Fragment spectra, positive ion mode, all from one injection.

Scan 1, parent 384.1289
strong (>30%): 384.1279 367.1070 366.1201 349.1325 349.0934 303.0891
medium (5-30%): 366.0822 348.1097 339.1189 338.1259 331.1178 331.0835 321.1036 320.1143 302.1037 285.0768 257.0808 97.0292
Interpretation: Best ion formula, uncertain: C17H22NO9+. It comes off at 68 s.

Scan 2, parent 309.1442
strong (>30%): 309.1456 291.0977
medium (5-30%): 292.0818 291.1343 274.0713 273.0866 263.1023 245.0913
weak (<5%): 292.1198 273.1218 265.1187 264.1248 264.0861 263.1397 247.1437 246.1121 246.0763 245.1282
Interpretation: Best ion formula, uncertain: C15H21N2O5+. It comes off at 94 s.

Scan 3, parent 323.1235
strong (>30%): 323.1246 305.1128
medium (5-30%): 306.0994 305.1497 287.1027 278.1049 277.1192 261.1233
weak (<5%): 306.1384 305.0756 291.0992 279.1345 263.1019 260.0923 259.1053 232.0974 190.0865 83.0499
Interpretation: The ion is C15H19N2O6+. It comes off at 72 s.

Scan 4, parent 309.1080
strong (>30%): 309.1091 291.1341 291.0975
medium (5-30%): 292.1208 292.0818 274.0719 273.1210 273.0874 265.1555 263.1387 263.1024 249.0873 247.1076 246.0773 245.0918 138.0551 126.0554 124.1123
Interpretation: C14H17N2O6+; most likely C14H16N2O6 as [M+H]+. No structure assigned. Confidence 0.71. It comes off at 71 s.
Peaks: 124.1123: C8H14N+; 126.0554: C6H8NO2+; 138.0551: C7H8NO2+; 245.0918: C13H13N2O3+ (CH2O2 + H2O lost); 246.0773: C13H12NO4+ (CH5NO2 lost); 247.1076: C13H15N2O3+ (CH2O3 lost); 249.0873: C12H13N2O4+ (C2H4O2 lost); 263.1024: C13H15N2O4+ (CH2O2 lost); 273.0874: C14H13N2O4+ (2 H2O lost); 274.0719: C14H12NO5+ (H2O + NH3 lost); 291.0975: C14H15N2O5+ (H2O lost); 292.0818: C14H14NO6+ (NH3 lost); 309.1091: C14H17N2O6+ (precursor)
Candidates for C14H16N2O6 [M+H]+, with the chance of each: Indicaxanthin, O=C([O-])C1=CC(=CC=[N+]2CCCC2C(=O)O)CC(C(=O)O)N1 (12%); something else (88%)

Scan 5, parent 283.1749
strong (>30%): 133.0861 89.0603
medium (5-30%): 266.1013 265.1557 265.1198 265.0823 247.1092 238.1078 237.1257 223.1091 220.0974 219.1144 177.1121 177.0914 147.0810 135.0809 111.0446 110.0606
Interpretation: Candidate ion formulas, none certain: C12H27O7+, score 0.53. The first would be C12H26O7 as [M+H]+. If C12H27O7+: fragments: 177.1121 C8H17O4+, 147.0810 C10H11O+, 135.0809 C9H11O+, 133.0861 C6H13O3+, 111.0446 C6H7O2+, 89.0603 C4H9O2+. It comes off at 72 s.

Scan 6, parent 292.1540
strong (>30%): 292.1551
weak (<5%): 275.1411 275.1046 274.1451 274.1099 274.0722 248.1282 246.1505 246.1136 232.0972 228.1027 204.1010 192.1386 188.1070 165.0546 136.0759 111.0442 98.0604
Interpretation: C16H22NO4+; most likely C16H21NO4 as [M+H]+. No structure assigned. Confidence 0.71. It comes off at 93 s.
Peaks: 98.0604: C5H8NO+; 111.0442: C6H7O2+; 136.0759: C8H10NO+; 165.0546: C9H9O3+; 188.1070: C12H14NO+; 192.1386: C12H18NO+; 228.1027: C14H14NO2+ (C2H8O2 lost); 232.0972: C13H14NO3+ (C3H8O lost); 246.1136: C14H16NO3+ (C2H6O lost); 246.1505: C15H20NO2+ (CH2O2 lost); 248.1282: C14H18NO3+ (C2H4O lost); 274.1451: C16H20NO3+ (H2O lost); 292.1551: C16H22NO4+ (precursor)

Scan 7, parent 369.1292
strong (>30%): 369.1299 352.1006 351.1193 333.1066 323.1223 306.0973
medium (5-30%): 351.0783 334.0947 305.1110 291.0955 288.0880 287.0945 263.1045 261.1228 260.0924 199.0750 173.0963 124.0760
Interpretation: The ion is C16H21N2O8+. This scan alone may not settle the call. Confidence 0.92. It comes off at 61 s.
Peaks: 124.0760: C7H10NO+; 173.0963: C12H13O+; 199.0750: C13H11O2+; 260.0924: C14H14NO4+; 288.0880: C15H14NO5+ (CH7NO3 lost); 291.0955: C11H17NO8+•; 305.1110: C12H19NO8+•; 306.0973: C15H16NO6+ (CH5NO2 lost); 351.1193: C16H19N2O7+ (H2O lost); 369.1299: C16H21N2O8+ (precursor)

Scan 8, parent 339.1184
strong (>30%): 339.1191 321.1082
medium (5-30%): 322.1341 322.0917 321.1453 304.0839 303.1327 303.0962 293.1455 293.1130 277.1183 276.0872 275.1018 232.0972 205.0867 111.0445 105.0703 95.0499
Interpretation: Best ion formula, uncertain: C15H19N2O7+. Confidence 0.53. It comes off at 57 s.
Peaks: 95.0499: C6H7O+; 105.0703: C8H9+; 111.0445: C6H7O2+; 205.0867: C12H13O3+; 232.0972: C13H14NO3+; 276.0872: C14H14NO5+ (CH5NO2 lost); 277.1183: C14H17N2O4+ (CH2O3 lost); 293.1130: C14H17N2O5+ (CH2O2 lost); 321.1082: C15H17N2O6+ (H2O lost); 339.1191: C15H19N2O7+ (precursor)

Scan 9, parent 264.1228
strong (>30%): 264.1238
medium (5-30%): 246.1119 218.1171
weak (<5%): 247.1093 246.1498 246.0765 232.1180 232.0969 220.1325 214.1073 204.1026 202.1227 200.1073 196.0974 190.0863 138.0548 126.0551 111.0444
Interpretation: The ion is C14H18NO4+. Confidence 1.00. It comes off at 96 s.
Peaks: 111.0444: C6H7O2+; 126.0551: C6H8NO2+; 138.0548: C7H8NO2+; 190.0863: C11H12NO2+ (C3H6O2 lost); 196.0974: C10H14NO3+ (C4H4O lost); 200.1073: C13H14NO+ (CH2O2 + H2O lost); 202.1227: C13H16NO+ (CH2O3 lost); 204.1026: C12H14NO2+ (C2H4O2 lost); 214.1073: C10H16NO4+ (C4H2 lost); 218.1171: C13H16NO2+ (CH2O2 lost); 232.0969: C13H14NO3+ (CH4O lost); 264.1238: C14H18NO4+ (precursor)

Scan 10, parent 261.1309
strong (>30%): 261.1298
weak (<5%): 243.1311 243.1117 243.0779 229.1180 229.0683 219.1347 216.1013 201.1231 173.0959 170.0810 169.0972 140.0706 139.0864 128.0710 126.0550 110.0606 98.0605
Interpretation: Low-mass fragments fit 169.0972 C8H13N2O2+, 140.0706 C7H10NO2+, 128.0710 C6H10NO2+, 126.0550 C6H8NO2+, 110.0606 C6H8NO+, 98.0605 C5H8NO+. It comes off at 56 s.

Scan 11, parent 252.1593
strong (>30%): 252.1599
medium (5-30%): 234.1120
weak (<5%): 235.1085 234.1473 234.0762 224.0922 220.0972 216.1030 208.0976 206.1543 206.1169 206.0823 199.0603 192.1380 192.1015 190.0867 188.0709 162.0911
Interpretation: Best ion formula, uncertain: C14H22NO3+. It comes off at 75 s.

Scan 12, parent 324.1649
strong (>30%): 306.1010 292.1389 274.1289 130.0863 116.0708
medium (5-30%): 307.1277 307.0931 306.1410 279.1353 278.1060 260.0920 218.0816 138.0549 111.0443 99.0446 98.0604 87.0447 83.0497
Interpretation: C13H26NO8+; most likely C13H25NO8 as [M+H]+. No structure assigned. Confidence 0.71. It comes off at 57 s.
Peaks: 83.0497: C5H7O+; 87.0447: C4H7O2+; 98.0604: C5H8NO+; 99.0446: C5H7O2+; 111.0443: C6H7O2+; 116.0708: C5H10NO2+; 130.0863: C6H12NO2+; 138.0549: C7H8NO2+; 274.1289: C12H20NO6+ (CH6O2 lost); 292.1389: C12H22NO7+ (CH4O lost)

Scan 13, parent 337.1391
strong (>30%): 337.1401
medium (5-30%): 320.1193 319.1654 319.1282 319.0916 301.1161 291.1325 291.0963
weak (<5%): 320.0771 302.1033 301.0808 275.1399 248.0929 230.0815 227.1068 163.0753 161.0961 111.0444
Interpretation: Best ion formula, uncertain: C16H21N2O6+. It comes off at 74 s.

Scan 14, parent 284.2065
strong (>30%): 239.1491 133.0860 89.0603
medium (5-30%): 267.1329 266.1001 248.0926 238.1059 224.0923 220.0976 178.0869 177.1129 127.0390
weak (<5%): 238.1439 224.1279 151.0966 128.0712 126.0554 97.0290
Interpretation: C12H30NO6+; most likely C12H26O6 as [M+NH4]+. No structure assigned. Confidence 0.88. It comes off at 77 s.
Peaks: 89.0603: C4H9O2+; 97.0290: C5H5O2+; 127.0390: C6H7O3+; 133.0860: C6H13O3+; 151.0966: C6H15O4+; 239.1491: C10H23O6+ (C2H7N lost)

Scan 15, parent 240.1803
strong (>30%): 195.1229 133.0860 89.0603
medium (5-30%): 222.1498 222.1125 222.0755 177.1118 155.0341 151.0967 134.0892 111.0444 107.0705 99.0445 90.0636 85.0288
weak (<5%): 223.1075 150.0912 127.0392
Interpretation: C10H26NO5+; most likely C10H22O5 as [M+NH4]+. No structure assigned. Confidence 0.89. It comes off at 63 s.
Peaks: 85.0288: C4H5O2+; 89.0603: C4H9O2+; 99.0445: C5H7O2+; 107.0705: C4H11O3+; 111.0444: C6H7O2+; 151.0967: C6H15O4+ (C4H11NO lost); 177.1118: C8H17O4+ (C2H9NO lost); 195.1229: C8H19O5+ (C2H7N lost)

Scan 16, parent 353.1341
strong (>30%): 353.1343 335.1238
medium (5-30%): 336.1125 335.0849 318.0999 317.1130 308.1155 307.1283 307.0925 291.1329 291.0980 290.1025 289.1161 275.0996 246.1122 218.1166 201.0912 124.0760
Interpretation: Best ion formula, uncertain: C16H21N2O7+. Confidence 0.60. It comes off at 78 s.
Peaks: 124.0760: C7H10NO+; 201.0912: C13H13O2+; 246.1122: C14H16NO3+; 275.0996: C11H17NO7+•; 289.1161: C12H19NO7+•; 290.1025: C15H16NO5+ (CH5NO2 lost); 291.0980: C14H15N2O5+ (C2H6O2 lost); 307.0925: C14H15N2O6+ (C2H6O lost); 317.1130: C16H17N2O5+ (2 H2O lost); 335.1238: C16H19N2O6+ (H2O lost); 353.1343: C16H21N2O7+ (precursor)

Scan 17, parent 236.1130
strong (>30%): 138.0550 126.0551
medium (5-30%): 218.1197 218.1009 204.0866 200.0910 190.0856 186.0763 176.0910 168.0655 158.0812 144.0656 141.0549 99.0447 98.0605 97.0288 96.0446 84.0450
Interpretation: [M+H]+ of C9H17NO6; probably Methyl 2-acetamido-2-deoxy-glucopyranoside, COC1OC(CO)C(O)C(O)C1NC(C)=O or a near isomer. Class: Organooxygen compounds. Confidence 0.77. It comes off at 52 s.
Peaks: 84.0450: C4H6NO+; 96.0446: C5H6NO+; 97.0288: C5H5O2+; 98.0605: C5H8NO+; 99.0447: C5H7O2+; 126.0551: C6H8NO2+; 138.0550: C7H8NO2+ (C2H10O4 lost); 141.0549: C7H9O3+ (C2H9NO3 lost); 144.0656: C6H10NO3+ (C3H8O3 lost); 158.0812: C7H12NO3+ (C2H6O3 lost); 168.0655: C8H10NO3+ (CH8O3 lost); 186.0763: C8H12NO4+ (CH6O2 lost); 204.0866: C8H14NO5+ (CH4O lost)

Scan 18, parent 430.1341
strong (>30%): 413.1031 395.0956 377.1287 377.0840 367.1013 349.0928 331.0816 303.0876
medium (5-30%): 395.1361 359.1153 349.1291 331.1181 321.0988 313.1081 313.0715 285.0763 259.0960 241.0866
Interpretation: C18H24NO11+; most likely C18H20O11 as [M+NH4]+. No structure assigned. It comes off at 68 s.

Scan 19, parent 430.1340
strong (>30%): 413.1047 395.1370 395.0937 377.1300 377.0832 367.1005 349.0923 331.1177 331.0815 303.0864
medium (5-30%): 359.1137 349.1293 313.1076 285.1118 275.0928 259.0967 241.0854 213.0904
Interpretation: C18H24NO11+; most likely C18H20O11 as [M+NH4]+. No structure assigned. It comes off at 98 s.

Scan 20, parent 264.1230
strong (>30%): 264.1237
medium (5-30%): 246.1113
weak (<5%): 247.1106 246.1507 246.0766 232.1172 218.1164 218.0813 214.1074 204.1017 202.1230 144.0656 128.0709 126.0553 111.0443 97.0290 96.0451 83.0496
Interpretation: Best ion formula, uncertain: C14H18NO4+. Confidence 0.88. It comes off at 57 s.
Peaks: 83.0496: C5H7O+; 96.0451: C5H6NO+; 97.0290: C5H5O2+; 111.0443: C6H7O2+; 126.0553: C6H8NO2+; 128.0709: C6H10NO2+; 144.0656: C6H10NO3+; 202.1230: C13H16NO+ (CH2O3 lost); 204.1017: C12H14NO2+ (C2H4O2 lost); 214.1074: C10H16NO4+ (C4H2 lost); 218.0813: C12H12NO3+ (C2H6O lost); 264.1237: C14H18NO4+ (precursor)

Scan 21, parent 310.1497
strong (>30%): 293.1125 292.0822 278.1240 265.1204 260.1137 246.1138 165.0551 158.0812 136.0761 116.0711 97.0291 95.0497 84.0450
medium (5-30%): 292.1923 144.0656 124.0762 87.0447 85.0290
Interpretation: Best ion formula, uncertain: C12H24NO8+. Confidence 0.72. It comes off at 52 s.
Peaks: 84.0450: C4H6NO+; 85.0290: C4H5O2+; 87.0447: C4H7O2+; 95.0497: C6H7O+; 97.0291: C5H5O2+; 116.0711: C5H10NO2+; 124.0762: C7H10NO+; 136.0761: C8H10NO+; 144.0656: C6H10NO3+; 158.0812: C7H12NO3+; 165.0551: C9H9O3+; 260.1137: C11H18NO6+ (CH6O2 lost); 278.1240: C11H20NO7+ (CH4O lost)

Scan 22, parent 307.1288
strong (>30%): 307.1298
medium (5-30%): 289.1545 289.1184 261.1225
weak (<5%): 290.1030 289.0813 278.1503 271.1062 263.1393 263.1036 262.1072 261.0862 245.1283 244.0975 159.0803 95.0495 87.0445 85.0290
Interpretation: C15H19N2O5+; most likely C15H18N2O5 as [M+H]+. No structure assigned. Confidence 0.76. It comes off at 62 s.
Peaks: 85.0290: C4H5O2+; 87.0445: C4H7O2+; 95.0495: C6H7O+; 159.0803: C11H11O+; 244.0975: C14H14NO3+ (CH5NO2 lost); 245.1283: C14H17N2O2+ (CH2O3 lost); 262.1072: C14H16NO4+ (CH3NO lost); 263.1036: C13H15N2O4+ (C2H4O lost); 263.1393: C14H19N2O3+ (CO2 lost); 289.1184: C15H17N2O4+ (H2O lost); 290.1030: C15H16NO5+ (NH3 lost); 307.1298: C15H19N2O5+ (precursor)

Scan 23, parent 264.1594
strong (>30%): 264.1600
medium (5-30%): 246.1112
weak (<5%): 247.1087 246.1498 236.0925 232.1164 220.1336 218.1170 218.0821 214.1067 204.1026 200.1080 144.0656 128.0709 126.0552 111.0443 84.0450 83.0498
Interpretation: Best ion formula, uncertain: C15H22NO3+. Confidence 0.65. It comes off at 70 s.
Peaks: 83.0498: C5H7O+; 84.0450: C4H6NO+; 111.0443: C6H7O2+; 126.0552: C6H8NO2+; 128.0709: C6H10NO2+; 144.0656: C6H10NO3+; 200.1080: C13H14NO+ (C2H8O2 lost); 204.1026: C12H14NO2+ (C3H8O lost); 220.1336: C13H18NO2+ (C2H4O lost); 246.1498: C15H20NO2+ (H2O lost); 264.1600: C15H22NO3+ (precursor)

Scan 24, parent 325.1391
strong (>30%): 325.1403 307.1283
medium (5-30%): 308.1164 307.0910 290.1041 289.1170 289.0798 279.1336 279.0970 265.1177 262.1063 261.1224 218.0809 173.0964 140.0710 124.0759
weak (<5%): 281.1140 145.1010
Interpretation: The ion is C15H21N2O6+. It comes off at 94 s.

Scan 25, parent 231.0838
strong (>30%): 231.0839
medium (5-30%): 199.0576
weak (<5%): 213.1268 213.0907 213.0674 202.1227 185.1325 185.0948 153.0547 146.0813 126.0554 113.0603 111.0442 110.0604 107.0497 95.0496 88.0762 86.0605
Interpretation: Mass differences fit CH4O to 199.0576. Low-mass fragments fit 126.0554 C6H8NO2+, 110.0604 C6H8NO+, 107.0497 C7H7O+, 95.0496 C6H7O+, 88.0762 C4H10NO+, 86.0605 C4H8NO+. It comes off at 52 s.

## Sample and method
Source given for the study: environmental samples
Mass spectrometer: Q Exactive
Preparation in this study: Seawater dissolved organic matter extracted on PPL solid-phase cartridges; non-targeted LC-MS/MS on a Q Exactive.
Extract: PPL solid-phase extraction
Material: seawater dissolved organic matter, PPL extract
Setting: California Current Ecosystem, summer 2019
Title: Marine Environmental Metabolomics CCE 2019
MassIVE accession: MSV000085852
